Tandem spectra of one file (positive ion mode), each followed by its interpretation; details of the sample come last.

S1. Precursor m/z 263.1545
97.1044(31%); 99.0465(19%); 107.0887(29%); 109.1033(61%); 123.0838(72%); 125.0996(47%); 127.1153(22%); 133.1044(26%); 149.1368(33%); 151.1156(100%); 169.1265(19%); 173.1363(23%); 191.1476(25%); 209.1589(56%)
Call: By mass alone: 109.1033 C8H13+. No formula scored well. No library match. Retention 3.3 min.

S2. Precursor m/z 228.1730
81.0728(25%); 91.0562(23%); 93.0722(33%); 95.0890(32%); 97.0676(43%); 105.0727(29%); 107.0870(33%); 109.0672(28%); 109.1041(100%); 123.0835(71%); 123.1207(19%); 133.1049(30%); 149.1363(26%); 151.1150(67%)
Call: By mass alone: 107.0870 C8H11+. No formula scored well. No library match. Retention 3.4 min.

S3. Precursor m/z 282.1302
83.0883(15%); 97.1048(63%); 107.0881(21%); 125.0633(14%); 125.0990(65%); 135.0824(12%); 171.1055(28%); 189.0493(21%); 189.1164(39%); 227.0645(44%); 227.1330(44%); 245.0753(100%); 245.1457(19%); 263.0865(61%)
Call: Ion formula probably C13H17N5NaO+. This ion alone may not settle the call. Much of the strong signal is not assigned to this ion. Retention 3.4 min.

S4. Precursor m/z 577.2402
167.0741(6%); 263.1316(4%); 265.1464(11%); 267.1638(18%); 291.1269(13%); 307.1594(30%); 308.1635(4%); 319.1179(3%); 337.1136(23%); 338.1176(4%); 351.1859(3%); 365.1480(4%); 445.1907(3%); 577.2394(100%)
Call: Candidate ion formulas, none certain: C28H38ClN4O7+ 0.09. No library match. Retention 3.5 min.

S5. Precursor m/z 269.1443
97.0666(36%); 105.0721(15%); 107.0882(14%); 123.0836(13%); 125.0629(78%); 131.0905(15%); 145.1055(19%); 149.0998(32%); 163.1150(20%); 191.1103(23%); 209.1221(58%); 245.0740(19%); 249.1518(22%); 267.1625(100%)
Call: Neutral losses: C2H4O2 to 209.1221. By mass alone: 97.0666 C6H9O+. No formula scored well. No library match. Retention 3.5 min.

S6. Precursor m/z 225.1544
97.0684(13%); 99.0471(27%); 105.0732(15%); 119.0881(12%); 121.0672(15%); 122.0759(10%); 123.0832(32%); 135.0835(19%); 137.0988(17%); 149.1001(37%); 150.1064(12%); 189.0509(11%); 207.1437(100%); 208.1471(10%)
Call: Neutral losses: H2O to 207.1437. No formula scored well. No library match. Retention 3.6 min.

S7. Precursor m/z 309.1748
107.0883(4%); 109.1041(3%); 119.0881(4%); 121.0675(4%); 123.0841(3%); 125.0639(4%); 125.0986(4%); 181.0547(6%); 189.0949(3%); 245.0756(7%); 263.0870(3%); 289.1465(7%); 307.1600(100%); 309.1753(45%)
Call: Candidate ion formulas, none certain: C15H25N4OS+ 0.10. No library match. Retention 3.6 min.

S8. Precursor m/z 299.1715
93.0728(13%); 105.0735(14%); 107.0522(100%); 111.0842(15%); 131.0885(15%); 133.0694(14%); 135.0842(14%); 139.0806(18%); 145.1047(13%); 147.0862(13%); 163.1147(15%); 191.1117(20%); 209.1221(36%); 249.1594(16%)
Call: No formula scored well. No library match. Retention 3.6 min.

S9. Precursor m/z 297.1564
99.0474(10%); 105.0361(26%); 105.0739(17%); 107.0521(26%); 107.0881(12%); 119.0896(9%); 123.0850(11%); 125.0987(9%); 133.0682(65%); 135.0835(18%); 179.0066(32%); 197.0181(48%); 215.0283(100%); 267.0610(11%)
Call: Ion formula probably C18H21N2O2+. This scan alone may not settle the call. Much of the strong signal is not assigned to this ion. Retention 3.7 min.

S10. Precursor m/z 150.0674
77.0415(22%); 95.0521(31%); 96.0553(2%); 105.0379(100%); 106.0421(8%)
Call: Ion C7H8N3O+, likely [M+H]+ of C7H7N3O; structure open. Much of the strong signal is not assigned to this ion. Retention 3.7 min.

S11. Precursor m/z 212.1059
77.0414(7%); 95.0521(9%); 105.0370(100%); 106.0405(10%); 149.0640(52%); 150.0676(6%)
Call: Candidate ion formulas, none certain: C6H18N3O3S+ 0.42. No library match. Retention 3.7 min.

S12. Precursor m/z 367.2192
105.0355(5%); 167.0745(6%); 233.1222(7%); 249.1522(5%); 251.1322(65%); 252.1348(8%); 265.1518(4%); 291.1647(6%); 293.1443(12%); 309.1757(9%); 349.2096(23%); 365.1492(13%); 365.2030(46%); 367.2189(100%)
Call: Neutral losses: H2O to 349.2096. Candidate ion formulas, none certain: C16H36N2O3PS+ 0.15. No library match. Retention 3.8 min.

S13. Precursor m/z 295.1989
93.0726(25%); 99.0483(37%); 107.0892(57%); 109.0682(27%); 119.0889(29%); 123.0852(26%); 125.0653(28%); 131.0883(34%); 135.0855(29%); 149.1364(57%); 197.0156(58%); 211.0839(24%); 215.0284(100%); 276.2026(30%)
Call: No formula scored well. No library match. Retention 3.9 min.

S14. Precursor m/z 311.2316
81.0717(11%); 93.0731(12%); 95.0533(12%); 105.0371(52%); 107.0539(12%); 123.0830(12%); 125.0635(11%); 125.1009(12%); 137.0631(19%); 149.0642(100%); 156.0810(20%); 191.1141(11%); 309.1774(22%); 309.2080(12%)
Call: By mass alone: 81.0717 C6H9+. No formula scored well. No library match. Retention 4.1 min.

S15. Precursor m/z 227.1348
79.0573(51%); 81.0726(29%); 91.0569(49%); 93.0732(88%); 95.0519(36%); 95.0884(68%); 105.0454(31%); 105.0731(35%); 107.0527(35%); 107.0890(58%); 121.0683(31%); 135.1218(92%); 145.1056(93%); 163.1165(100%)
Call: No formula scored well. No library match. Retention 4.1 min.

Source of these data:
Source: Homo sapiens
Acquired on: maXis
Preparation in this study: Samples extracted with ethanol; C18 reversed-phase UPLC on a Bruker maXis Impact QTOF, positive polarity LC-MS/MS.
Sample: clinical group: healthy late preterm infant; method: C18 RP-UPLC maXis Impact positive mode; material: feces
Repository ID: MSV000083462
